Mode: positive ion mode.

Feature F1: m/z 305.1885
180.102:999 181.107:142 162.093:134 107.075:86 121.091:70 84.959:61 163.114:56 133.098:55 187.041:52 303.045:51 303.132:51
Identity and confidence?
Best ion formula, uncertain: C22H25O+. Possibly formed in the source. Some main peaks are unassigned, so the spectrum may be mixed. RT 4.3 min.

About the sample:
Source: Homo sapiens
MS platform: maXis
Study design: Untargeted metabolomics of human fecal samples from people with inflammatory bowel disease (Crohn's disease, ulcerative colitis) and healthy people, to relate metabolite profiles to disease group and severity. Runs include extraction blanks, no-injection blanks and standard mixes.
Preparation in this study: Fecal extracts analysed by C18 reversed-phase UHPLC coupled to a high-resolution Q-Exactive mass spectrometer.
Sample metadata: material: feces; clinical group: ulcerative colitis
Study: IBD Severity Part 2 Human Samples
Tags: Human, IBD, Fecal, Serum
